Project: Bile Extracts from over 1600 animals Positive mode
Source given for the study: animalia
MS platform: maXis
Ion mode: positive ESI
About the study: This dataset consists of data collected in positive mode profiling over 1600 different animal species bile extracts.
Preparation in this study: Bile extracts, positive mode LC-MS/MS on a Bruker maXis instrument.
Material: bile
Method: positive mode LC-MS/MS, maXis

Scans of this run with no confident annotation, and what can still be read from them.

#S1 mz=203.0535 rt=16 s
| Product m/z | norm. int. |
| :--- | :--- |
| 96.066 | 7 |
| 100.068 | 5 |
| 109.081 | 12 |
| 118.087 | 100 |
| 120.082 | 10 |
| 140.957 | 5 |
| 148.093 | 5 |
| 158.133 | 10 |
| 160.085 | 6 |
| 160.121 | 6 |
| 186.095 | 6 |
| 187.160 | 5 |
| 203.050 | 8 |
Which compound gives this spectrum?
No confident formula. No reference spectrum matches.

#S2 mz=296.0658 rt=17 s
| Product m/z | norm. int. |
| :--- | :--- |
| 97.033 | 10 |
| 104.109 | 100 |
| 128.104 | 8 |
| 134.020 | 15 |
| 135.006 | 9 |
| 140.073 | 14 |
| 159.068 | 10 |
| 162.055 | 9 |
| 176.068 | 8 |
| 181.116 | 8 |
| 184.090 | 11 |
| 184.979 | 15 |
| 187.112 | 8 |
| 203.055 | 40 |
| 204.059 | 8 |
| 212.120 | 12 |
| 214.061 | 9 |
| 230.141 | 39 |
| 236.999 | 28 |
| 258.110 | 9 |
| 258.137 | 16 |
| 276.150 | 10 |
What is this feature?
Tentative composition C8H20KNO6P+. This scan alone may not settle the call. Much of the strong signal is not assigned to this ion.

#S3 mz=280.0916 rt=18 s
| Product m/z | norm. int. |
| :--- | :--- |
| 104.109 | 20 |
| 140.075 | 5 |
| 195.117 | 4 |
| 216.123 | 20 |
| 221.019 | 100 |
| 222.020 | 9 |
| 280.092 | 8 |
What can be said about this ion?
Likely Glycero-3-phosphocholine, C[N+](C)(C)CCOP(=O)([O-])OCC(O)CO (C8H20NO6P, [M+Na]+). Class: Glycerophospholipids. Confidence 0.89.
Assigned peaks: 221.019 = C5H11NaO6P+ (C3H9N lost); 280.092 = C8H20NNaO6P+ (precursor)
Chance of each structure for C8H20NO6P [M+Na]+: Glycero-3-phosphocholine, C[N+](C)(C)CCOP(=O)([O-])OCC(O)CO, p=0.89; none of these, p=0.11

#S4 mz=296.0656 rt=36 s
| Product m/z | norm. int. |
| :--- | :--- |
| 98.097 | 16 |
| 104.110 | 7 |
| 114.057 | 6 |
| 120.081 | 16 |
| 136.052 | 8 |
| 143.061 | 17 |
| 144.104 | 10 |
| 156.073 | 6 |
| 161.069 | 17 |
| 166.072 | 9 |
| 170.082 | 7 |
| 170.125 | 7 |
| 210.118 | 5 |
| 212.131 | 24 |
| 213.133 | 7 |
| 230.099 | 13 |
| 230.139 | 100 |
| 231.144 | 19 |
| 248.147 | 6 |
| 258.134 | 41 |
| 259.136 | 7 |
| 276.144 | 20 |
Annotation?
Tentative composition C8H20KNO6P+. Another ion of the same compound would help confirm this. Much of the strong signal is not assigned to this ion.

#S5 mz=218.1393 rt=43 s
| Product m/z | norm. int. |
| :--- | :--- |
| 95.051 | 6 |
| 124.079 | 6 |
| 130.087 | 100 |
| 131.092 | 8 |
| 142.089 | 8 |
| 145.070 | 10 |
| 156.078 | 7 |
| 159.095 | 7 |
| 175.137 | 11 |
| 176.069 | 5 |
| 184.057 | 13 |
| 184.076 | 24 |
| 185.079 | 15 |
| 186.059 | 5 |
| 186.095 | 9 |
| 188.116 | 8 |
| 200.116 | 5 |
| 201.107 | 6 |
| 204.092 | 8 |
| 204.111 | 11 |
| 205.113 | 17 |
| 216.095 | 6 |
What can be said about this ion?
Tentative composition C10H20NO4+. Confidence 0.79.
Assigned peaks: 95.051 = C6H7O+; 130.087 = C6H12NO2+ (C4H8O2 lost)

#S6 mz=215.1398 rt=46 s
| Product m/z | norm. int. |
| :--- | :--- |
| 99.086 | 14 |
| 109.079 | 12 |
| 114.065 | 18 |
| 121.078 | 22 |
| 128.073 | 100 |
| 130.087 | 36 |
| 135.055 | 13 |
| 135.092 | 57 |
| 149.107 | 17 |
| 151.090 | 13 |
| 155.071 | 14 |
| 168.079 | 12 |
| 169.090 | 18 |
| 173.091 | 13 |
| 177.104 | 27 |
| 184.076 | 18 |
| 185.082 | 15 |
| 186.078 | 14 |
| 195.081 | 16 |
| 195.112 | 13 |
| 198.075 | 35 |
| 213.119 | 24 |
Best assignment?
No confident formula. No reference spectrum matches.

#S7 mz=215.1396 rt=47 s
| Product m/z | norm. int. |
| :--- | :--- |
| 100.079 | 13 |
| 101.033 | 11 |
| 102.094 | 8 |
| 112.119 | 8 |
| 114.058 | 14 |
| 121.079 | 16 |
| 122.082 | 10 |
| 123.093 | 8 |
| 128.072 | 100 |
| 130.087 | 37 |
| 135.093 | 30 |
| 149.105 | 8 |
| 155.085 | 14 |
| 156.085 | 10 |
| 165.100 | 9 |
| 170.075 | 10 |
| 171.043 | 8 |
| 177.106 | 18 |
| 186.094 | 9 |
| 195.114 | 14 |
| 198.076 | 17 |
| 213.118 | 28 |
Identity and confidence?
Small ions: 128.072 C6H10NO2+, 123.093 C7H11N2+, 122.082 C4H12NO3+. Ranked ion formulas (unconfirmed): C10H19N2O3+ (38% of fragment height). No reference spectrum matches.

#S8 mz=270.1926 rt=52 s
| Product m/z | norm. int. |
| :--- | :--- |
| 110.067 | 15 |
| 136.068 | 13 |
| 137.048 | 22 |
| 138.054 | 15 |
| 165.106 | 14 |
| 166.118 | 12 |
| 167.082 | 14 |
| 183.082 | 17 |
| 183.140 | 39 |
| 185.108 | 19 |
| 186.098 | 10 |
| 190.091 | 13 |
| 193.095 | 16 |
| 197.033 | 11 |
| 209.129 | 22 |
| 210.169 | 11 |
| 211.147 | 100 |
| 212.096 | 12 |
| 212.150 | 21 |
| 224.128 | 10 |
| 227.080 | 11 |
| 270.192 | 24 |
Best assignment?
[M+H]+ of C12H23N5O2; a weak lead is cyclo(L-Leu-Arg), CC(C)CC1NC(=O)C(CCCNC(=N)N)NC1=O or something close to it. Class: Carboxylic acids and derivatives. This scan alone may not settle the call. Confidence 0.57.
Assigned peaks: 167.082 = C8H11N2O2+; 209.129 = C11H17N2O2+ (CH7N3 lost); 211.147 = C11H19N2O2+ (CH5N3 lost); 270.192 = C12H24N5O2+ (precursor)
Chance of each structure for C12H23N5O2 [M+H]+: cyclo(L-Leu-Arg), CC(C)CC1NC(=O)C(CCCNC(=N)N)NC1=O, p=0.57; CCC(C)C1NC(=O)C(CCCNC(=N)N)NC1=O (in silico), p=0.05; none of these, p=0.38
